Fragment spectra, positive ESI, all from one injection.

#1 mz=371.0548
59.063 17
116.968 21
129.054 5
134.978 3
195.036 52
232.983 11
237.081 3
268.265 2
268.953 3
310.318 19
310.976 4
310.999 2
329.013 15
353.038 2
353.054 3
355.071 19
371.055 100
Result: Likely metal adduct ion. This scan alone may not settle the call. Estimated probability 0.71. Observed at 3.1 min.

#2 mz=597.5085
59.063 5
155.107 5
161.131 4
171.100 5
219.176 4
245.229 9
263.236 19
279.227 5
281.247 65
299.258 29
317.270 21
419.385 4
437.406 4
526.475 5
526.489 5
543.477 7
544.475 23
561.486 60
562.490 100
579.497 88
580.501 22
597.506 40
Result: Tentative composition C36H69O6+. Estimated probability 0.64. Observed at 3.2 min.
Peak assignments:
- m/z 155.107 C9H15O2+
- m/z 263.236 C18H31O+
- m/z 281.247 C18H33O2+
- m/z 299.258 C18H35O3+
- m/z 317.270 C18H37O4+
- m/z 543.477 C36H63O3+ (3 H2O lost)
- m/z 561.486 C36H65O4+ (2 H2O lost)
- m/z 579.497 C36H67O5+ (H2O lost)
- m/z 597.506 C36H69O6+ precursor

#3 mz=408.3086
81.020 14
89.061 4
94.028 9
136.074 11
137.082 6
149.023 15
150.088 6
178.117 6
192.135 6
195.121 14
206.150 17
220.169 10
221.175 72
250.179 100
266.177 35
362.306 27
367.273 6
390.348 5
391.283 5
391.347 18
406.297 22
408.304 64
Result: Losses from the precursor: CH2O2 to 362.306. Candidate ion formulas, none certain: C24H42NO4+ (76% of fragment height). Assuming C24H42NO4+: fragment formulas: 391.283 C24H39O4+, 362.306 C23H40NO2+, 266.177 C15H24NO3+, 250.179 C15H24NO2+, 221.175 C11H25O4+, 220.169 C14H22NO+, 149.023 C8H5O3+, 137.082 C5H13O4+, 94.028 C5H4NO+. Observed at 3.1 min.

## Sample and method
Organism: Homo sapiens
Run details: clinical group: bipolar disorder (type I); method: positive mode QTOF; material: fasted plasma
Dataset: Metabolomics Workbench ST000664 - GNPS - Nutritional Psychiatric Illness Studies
